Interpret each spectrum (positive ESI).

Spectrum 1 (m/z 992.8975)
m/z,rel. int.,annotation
647.6700,999,C44H87O2+
976.0064,390,
710.7661,198,
625.5751,144,C39H77O5+
719.7839,118,
735.6580,79,
626.6255,73,
709.6744,72,
708.6700,59,
623.5909,47,
974.8868,40,C65H116NO4+ loss of H2O
Annotation: Tentative composition C65H118NO5+. Confidence 0.55. Observed at 73.2 min.

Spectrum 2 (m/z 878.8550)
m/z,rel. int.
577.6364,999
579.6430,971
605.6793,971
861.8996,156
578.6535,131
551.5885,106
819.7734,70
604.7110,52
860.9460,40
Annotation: Tentative composition C56H112NO5+. A better scan would help confirm this. Observed at 73.3 min.

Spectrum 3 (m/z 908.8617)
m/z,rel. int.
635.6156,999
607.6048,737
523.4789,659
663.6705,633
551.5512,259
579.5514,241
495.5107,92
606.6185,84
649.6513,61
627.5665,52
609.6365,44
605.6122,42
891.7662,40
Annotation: Composition C57H114NO6+; not identified further. Observed at 73.3 min.

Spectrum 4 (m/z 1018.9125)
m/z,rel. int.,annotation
673.7424,999,
1002.0591,355,
651.7379,145,
1001.4326,113,
734.6907,103,C51H90O2+•
719.6169,93,
652.6332,66,
649.8065,65,
733.7350,51,
712.7463,49,
711.7671,44,
Annotation: Tentative composition C67H120NO5+. A better scan would help confirm this. Confidence 0.73. Observed at 73.3 min.

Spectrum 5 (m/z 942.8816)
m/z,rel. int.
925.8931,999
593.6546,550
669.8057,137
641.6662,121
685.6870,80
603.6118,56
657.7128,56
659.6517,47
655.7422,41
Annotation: Tentative composition C61H116NO5+. A better scan would help confirm this. Much of the strong signal is not assigned to this ion. Observed at 73.4 min.

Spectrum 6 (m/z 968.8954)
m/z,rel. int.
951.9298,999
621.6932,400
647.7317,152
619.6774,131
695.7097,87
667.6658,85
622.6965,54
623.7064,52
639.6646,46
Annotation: Tentative composition C63H118NO5+. A better scan would help confirm this. Much of the strong signal is not assigned to this ion. Observed at 73.4 min.

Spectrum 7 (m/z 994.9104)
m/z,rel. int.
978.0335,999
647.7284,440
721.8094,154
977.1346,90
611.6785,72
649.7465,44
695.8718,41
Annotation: Tentative composition C65H120NO5+. This ion alone may not settle the call. Observed at 73.4 min.

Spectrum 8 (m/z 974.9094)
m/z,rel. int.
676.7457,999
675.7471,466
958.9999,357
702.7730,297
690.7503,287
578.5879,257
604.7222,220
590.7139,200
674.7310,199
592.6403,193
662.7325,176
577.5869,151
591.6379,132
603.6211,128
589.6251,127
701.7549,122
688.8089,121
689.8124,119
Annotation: Tentative composition C62H120NO6+. Observed at 73.5 min.

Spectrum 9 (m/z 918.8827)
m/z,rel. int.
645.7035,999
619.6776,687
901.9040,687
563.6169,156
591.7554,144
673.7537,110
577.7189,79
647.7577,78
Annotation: Tentative composition C59H116NO5+. A better scan would help confirm this. Observed at 73.5 min.

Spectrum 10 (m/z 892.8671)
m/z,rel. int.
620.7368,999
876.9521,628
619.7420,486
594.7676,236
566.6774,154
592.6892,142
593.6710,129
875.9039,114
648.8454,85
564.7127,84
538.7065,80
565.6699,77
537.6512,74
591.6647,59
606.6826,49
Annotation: Tentative composition C57H114NO5+. Observed at 73.5 min.

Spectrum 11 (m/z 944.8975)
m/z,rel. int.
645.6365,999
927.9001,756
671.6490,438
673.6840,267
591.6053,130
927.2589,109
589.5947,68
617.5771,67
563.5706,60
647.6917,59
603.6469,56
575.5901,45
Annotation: Tentative composition C61H118NO5+. Observed at 73.5 min.

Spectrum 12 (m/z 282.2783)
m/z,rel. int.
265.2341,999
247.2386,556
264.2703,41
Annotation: Tentative composition C18H36NO+. Much of the strong signal is not assigned to this ion. Observed at 73.5 min.

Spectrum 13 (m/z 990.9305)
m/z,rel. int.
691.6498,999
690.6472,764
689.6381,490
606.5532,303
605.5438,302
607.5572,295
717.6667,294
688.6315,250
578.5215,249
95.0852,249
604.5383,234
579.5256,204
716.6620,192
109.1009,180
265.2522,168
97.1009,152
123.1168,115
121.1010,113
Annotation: Tentative composition C63H122NO6+. The selected precursor is its M+2 isotope peak. Observed at 73.6 min.

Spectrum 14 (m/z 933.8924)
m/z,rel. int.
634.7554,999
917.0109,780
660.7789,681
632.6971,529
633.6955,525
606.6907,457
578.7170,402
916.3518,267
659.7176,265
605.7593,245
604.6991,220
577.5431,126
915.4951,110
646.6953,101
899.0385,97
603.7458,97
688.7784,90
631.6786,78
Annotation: Tentative composition C59H117N2O5+. A better scan would help confirm this. Observed at 73.7 min.

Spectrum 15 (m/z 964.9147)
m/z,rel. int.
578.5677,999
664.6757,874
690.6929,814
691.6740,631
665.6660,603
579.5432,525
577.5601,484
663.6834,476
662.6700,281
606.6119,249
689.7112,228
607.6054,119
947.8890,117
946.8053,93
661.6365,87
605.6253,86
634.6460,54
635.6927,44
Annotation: Tentative composition C61H120NO6+. The selected precursor is its M+2 isotope peak. Observed at 73.7 min.

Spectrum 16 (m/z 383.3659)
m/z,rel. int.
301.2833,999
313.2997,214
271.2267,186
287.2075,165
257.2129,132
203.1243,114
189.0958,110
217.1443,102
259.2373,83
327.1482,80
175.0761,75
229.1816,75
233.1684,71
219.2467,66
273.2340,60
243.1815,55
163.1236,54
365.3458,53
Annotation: Composition C28H47+; not identified further. A better scan would help confirm this. Much of the strong signal is not assigned to this ion. Observed at 73.7 min.

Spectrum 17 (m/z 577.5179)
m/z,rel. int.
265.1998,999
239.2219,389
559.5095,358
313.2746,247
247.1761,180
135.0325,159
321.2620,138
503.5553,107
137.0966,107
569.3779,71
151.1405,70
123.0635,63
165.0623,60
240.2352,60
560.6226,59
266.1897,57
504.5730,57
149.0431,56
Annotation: Tentative composition C37H69O4+. Observed at 73.8 min.

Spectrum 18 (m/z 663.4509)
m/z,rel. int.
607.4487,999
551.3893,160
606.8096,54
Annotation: Composition C42H64O4P+; not identified further. A better scan would help confirm this. Much of the strong signal is not assigned to this ion. Observed at 73.8 min.

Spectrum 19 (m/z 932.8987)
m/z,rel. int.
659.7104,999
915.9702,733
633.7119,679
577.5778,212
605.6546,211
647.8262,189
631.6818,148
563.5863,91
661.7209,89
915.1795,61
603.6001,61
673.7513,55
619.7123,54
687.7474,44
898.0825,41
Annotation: Tentative composition C60H118NO5+. A better scan would help confirm this. Observed at 73.8 min.

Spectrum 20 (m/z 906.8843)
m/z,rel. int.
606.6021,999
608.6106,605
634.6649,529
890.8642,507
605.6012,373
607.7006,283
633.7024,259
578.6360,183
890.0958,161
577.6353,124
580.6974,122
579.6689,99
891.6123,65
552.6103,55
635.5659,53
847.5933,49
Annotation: Tentative composition C58H116NO5+. A better scan would help confirm this. Observed at 73.9 min.

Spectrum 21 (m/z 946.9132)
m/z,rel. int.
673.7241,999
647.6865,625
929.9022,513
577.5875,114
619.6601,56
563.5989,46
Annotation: Tentative composition C61H120NO5+. Observed at 74.0 min.

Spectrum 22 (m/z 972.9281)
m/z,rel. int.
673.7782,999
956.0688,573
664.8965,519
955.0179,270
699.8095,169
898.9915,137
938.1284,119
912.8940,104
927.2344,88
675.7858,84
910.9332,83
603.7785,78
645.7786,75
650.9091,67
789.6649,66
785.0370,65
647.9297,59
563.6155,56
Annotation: Tentative composition C63H122NO5+. A better scan would help confirm this. Observed at 74.0 min.

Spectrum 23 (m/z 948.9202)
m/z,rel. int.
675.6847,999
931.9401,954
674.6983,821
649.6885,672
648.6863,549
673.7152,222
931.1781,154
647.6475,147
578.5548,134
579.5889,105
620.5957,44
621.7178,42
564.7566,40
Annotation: Tentative composition C61H120NO5+. The selected precursor is its M+2 isotope peak. Observed at 74.0 min.

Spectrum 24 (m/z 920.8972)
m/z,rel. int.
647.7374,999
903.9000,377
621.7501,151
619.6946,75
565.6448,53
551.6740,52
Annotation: Tentative composition C59H118NO5+. A better scan would help confirm this. Observed at 74.0 min.

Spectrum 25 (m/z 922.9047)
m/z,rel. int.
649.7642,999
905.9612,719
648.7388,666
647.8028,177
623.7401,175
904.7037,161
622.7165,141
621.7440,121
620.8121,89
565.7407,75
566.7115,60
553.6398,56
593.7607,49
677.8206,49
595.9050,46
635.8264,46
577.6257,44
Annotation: Tentative composition C59H118NO5+. The selected precursor is its M+2 isotope peak. Observed at 74.1 min.

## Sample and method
Organism: Homo sapiens
MS platform: LTQ Orbitrap Velos
Study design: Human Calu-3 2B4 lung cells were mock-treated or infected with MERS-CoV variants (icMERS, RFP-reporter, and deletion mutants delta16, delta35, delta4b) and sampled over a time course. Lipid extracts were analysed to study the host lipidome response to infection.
This injection: time: 7 hours; method: lipidomics, positive mode; treatment: MERS-CoV delta16 mutant infection; material: Calu-3 2B4 cells
Project: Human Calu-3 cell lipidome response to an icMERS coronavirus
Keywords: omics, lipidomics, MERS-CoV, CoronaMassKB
